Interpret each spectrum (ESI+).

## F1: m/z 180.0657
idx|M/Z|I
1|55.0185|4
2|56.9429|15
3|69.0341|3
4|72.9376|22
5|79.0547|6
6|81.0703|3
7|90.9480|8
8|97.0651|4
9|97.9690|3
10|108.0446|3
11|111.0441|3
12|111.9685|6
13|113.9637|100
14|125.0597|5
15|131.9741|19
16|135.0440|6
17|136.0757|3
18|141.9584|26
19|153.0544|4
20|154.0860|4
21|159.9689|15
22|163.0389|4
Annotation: The ion is C9H10NO3+. A better scan would help confirm this. Some main peaks are unassigned, so the spectrum may be mixed. Eluted at 1.1 min.

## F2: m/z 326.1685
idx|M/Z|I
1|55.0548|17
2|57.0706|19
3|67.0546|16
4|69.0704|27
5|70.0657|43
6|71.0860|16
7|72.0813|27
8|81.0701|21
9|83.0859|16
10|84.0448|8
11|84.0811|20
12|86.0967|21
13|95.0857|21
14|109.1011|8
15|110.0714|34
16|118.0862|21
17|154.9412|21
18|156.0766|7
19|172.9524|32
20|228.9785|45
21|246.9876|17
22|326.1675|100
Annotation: C13H25N3NaO5+; most likely C13H25N3O5 as [M+Na]+. No structure assigned. This ion alone may not settle the call. Eluted at 1.3 min.

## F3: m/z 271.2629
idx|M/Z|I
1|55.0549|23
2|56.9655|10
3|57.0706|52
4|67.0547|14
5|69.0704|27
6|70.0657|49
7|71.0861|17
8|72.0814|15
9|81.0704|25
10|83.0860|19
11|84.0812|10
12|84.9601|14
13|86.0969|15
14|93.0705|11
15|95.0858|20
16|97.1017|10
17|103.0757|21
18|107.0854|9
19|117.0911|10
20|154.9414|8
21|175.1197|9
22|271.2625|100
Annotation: Small ions: 70.0657 C4H8N+, 69.0704 C5H9+, 57.0706 C4H9+. Eluted at 1.3 min.

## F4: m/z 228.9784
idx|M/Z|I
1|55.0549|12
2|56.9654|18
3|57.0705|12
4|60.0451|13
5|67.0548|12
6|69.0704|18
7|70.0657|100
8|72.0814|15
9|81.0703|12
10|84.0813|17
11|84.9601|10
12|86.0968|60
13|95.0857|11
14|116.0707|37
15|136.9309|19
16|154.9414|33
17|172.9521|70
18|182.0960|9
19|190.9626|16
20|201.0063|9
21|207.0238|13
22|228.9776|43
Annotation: Unknown. Eluted at 1.1 min.

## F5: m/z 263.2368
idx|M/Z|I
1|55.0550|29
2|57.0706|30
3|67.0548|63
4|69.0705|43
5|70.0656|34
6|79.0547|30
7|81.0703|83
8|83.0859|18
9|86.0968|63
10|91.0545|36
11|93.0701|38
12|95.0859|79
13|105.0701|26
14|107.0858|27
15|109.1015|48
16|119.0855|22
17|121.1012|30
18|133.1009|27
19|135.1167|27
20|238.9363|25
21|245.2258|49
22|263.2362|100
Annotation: Small ions: 95.0859 C7H11+, 81.0703 C6H9+, 67.0548 C5H7+. Eluted at 1.8 min.

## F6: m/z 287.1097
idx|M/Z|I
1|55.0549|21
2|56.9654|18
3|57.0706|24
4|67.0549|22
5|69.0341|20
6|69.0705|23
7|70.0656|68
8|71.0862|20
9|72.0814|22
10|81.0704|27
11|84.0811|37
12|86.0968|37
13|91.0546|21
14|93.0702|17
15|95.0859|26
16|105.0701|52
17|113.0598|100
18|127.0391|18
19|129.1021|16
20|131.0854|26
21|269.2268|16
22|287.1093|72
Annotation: Small ions: 105.0701 C8H9+, 84.0811 C5H10N+, 70.0656 C4H8N+. Eluted at 1.4 min.

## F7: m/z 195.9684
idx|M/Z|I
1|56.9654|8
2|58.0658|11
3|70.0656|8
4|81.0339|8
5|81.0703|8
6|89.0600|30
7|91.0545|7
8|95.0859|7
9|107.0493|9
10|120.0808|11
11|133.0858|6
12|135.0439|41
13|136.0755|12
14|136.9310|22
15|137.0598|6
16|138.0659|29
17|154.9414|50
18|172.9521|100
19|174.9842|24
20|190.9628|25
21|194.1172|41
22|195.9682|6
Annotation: Likely metal adduct ion. Eluted at 1.0 min.

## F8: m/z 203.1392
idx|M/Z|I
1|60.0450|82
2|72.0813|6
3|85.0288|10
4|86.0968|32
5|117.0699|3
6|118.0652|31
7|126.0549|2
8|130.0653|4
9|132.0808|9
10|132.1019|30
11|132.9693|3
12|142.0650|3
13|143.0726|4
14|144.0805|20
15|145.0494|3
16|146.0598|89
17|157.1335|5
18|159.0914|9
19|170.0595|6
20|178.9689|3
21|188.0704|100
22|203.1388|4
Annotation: Fragment formulas: 118.0652 C8H8N+, 86.0968 C5H12N+, 60.0450 C2H6NO+. Ion formula probably C9H19N2O3+. Some main peaks are unassigned, so the spectrum may be mixed. Eluted at 0.9 min.

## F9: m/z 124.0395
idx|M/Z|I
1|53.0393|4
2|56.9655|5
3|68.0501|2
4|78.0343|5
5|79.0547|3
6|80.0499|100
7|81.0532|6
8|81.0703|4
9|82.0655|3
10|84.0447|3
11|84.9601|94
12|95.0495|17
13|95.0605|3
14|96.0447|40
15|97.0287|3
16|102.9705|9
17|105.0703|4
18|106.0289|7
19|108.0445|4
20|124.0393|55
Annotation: Mass differences fit CO to 96.0447, CO2 to 80.0499. Fragment formulas: 96.0447 C5H6NO+, 80.0499 C5H6N+. Tentatively nicotinic acid, O=C(O)c1cccnc1 (C6H5NO2, [M+H]+). Likely class: Pyridines and derivatives. Eluted at 1.7 min.
Candidates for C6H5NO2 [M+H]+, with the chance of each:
- nicotinic acid, O=C(O)c1cccnc1 (50%)
- something else (50%)

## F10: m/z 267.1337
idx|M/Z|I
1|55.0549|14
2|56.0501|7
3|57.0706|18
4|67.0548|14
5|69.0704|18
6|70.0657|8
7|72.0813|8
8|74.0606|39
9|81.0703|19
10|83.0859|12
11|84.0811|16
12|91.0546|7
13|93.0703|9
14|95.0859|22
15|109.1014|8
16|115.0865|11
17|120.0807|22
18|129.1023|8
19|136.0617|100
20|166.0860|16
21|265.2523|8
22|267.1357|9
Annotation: Small ions: 120.0807 C8H10N+, 95.0859 C7H11+, 74.0606 C3H8NO+. Eluted at 1.5 min.

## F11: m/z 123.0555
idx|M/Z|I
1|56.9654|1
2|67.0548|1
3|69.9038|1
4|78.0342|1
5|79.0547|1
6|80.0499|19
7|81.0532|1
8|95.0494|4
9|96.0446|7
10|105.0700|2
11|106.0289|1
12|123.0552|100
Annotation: Mass differences fit HCN to 96.0446, HNCO to 80.0499. Fragments: 96.0446 C5H6NO+, 80.0499 C5H6N+. Tentatively Nicotinamide, NC(=O)c1cccnc1 or a related isomer (C6H6N2O, [M+H]+). Likely class: Pyridines and derivatives. Eluted at 1.1 min.
Candidates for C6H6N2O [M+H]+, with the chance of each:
- Nicotinamide, NC(=O)c1cccnc1 (43%)
- something else (57%)

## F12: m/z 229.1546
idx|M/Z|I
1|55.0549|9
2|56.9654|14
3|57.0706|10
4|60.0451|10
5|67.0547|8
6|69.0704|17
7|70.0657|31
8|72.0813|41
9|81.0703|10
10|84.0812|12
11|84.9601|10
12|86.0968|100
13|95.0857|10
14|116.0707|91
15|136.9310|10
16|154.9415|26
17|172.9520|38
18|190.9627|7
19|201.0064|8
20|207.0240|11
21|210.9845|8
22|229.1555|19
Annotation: Peaks explained: 116.0707 C5H10NO2+, 86.0968 C5H12N+, 84.0812 C5H10N+, 72.0813 C4H10N+, 70.0657 C4H8N+, 69.0704 C5H9+. C11H21N2O3+; most likely C11H20N2O3 as [M+H]+. No structure assigned. Likely class: Carboxylic acids and derivatives. Eluted at 1.5 min.
Candidates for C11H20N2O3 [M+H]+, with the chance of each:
- Leucylproline, CC(C)CC(N)C(=O)N1CCCC1C(=O)O (23%)
- H-Ile-Pro-OH, CCC(C)C(N)C(=O)N1CCCC1C(=O)O (13%)
- something else (64%)

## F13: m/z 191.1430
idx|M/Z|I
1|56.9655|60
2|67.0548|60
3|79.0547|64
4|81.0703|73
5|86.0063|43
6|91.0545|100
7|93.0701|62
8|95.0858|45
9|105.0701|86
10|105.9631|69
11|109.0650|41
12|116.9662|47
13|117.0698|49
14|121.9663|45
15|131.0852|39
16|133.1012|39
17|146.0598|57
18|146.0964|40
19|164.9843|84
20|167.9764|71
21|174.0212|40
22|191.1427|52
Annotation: Small ions: 105.0701 C8H9+, 91.0545 C7H7+, 81.0703 C6H9+. Eluted at 1.1 min.

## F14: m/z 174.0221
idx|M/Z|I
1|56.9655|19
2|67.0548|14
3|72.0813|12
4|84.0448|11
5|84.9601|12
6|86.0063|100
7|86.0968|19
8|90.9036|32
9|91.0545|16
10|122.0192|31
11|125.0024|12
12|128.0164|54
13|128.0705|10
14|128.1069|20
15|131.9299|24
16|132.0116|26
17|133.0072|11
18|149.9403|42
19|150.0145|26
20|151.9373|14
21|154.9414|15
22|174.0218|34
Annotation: Mass differences fit C2H2O to 132.0116, CH2O2 to 128.0164. Ion formula probably C6H8NO3S+. A better scan would help confirm this. Some main peaks are unassigned, so the spectrum may be mixed. Eluted at 1.6 min.

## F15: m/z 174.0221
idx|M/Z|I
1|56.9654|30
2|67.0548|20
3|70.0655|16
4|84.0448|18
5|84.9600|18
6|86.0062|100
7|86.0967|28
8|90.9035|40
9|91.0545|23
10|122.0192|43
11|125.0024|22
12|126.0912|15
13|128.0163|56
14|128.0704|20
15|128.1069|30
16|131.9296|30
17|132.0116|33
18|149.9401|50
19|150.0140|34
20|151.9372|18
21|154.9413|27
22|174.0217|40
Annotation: Mass differences fit C2H2O to 132.0116, CH2O2 to 128.0163. Fragment formulas: 132.0116 C4H6NO2S+, 128.0163 C5H6NOS+, 86.0062 C3H4NS+, 67.0548 C5H7+. Ion formula probably C6H8NO3S+. Some main peaks are unassigned, so the spectrum may be mixed. Eluted at 1.2 min.

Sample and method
Species: Mus musculus
MS platform: Q Exactive Plus
Sample metadata: health: acute Chagas disease; method: C8 column, positive mode, Q Exactive Plus; time: 17 days after infection; material: oesophagus; treatment: infected, benznidazole; strain: C3H/HeJ
Study: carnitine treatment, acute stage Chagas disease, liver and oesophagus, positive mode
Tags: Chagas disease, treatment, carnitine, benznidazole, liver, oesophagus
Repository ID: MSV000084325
